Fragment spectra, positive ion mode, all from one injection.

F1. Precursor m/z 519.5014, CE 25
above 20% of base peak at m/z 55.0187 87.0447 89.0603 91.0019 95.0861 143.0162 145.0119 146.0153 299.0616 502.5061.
Fragments with one fitting formula: 95.0861 C7H11+, 89.0603 C4H9O2+, 87.0447 C4H7O2+.

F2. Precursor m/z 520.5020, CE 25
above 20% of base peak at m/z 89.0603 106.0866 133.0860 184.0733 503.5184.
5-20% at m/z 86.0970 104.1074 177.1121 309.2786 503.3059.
Fragments with one fitting formula: 106.0866 C4H12NO2+, 104.1074 C5H14NO+, 89.0603 C4H9O2+, 86.0970 C5H12N+.

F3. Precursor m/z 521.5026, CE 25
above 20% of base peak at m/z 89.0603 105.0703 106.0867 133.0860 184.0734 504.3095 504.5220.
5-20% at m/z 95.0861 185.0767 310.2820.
Fragments with one fitting formula: 106.0867 C4H12NO2+, 105.0703 C8H9+, 95.0861 C7H11+, 89.0603 C4H9O2+.

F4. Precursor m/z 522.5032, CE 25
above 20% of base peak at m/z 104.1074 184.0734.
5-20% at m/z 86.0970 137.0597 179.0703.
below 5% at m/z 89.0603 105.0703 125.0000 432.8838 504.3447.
Fragments with one fitting formula: 104.1074 C5H14NO+, 86.0970 C5H12N+.

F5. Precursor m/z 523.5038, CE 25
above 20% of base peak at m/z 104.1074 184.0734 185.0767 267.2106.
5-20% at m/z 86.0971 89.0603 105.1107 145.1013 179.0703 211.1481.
Fragments with one fitting formula: 104.1074 C5H14NO+, 89.0603 C4H9O2+, 86.0971 C5H12N+.

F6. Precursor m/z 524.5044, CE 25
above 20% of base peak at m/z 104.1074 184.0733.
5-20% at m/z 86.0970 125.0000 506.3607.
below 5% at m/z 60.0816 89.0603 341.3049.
Fragments with one fitting formula: 104.1074 C5H14NO+, 86.0970 C5H12N+.

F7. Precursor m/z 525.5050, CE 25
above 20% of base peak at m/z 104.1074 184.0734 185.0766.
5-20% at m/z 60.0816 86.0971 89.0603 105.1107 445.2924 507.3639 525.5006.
Fragments with one fitting formula: 104.1074 C5H14NO+, 89.0603 C4H9O2+, 86.0971 C5H12N+, 60.0816 C3H10N+.

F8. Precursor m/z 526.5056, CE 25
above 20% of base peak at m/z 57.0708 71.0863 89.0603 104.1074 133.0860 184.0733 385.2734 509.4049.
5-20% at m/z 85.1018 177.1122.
Fragments with one fitting formula: 104.1074 C5H14NO+, 89.0603 C4H9O2+, 85.1018 C6H13+, 71.0863 C5H11+.

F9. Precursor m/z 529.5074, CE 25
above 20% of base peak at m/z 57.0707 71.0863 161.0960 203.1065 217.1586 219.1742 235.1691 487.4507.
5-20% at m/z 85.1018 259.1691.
Fragments with one fitting formula: 85.1018 C6H13+, 71.0863 C5H11+, 57.0707 C4H9+.

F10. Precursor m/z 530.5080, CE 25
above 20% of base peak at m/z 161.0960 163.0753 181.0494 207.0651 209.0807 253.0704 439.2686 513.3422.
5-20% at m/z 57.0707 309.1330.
Fragments with one fitting formula: 57.0707 C4H9+.

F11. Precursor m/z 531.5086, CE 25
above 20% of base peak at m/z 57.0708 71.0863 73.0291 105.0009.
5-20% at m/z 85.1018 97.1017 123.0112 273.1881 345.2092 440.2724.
Fragments with one fitting formula: 97.1017 C7H13+, 85.1018 C6H13+, 73.0291 C3H5O2+, 71.0863 C5H11+.

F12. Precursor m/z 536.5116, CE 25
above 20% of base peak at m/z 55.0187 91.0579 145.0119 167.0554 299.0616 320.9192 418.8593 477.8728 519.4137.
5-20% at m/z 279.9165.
No confident match or formula.

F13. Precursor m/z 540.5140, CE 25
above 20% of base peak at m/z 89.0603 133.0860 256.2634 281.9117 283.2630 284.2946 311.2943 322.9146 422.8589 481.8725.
Fragments with one fitting formula: 89.0603 C4H9O2+.

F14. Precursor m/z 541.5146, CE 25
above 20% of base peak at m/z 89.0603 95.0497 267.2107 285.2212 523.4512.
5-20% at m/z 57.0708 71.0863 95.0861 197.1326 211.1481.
Fragments with one fitting formula: 95.0861 C7H11+, 95.0497 C6H7O+, 89.0603 C4H9O2+, 71.0863 C5H11+.

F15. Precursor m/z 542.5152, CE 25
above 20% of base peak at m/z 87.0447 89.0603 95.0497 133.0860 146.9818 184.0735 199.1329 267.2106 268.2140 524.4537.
Best ion formula, uncertain: C33H68NO4+. This spectrum alone may not be enough to confirm it.

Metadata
Species: Mus musculus
Acquired on: Thermo Q Exactive Plus Orbitrap
Preparation in this study: Liver homogenized in water, extracted with CHCl3/MeOH with internal standards, phase separation with ammonium acetate; direct infusion ESI positive on Q Exactive Plus, LipidXplorer quantification.
Study design: Mice were orally gavaged weekly for 12 weeks with 50 nm nanoplastic or 500 nm microplastic polystyrene particles, or PBS as control. Liver lipidomics was used to assess changes in hepatic lipid metabolism after particle ingestion.
This injection: time: 12 weeks; material: liver; dose: 100 mg/kg body weight weekly; treatment: 500 nm polystyrene microplastic
Title: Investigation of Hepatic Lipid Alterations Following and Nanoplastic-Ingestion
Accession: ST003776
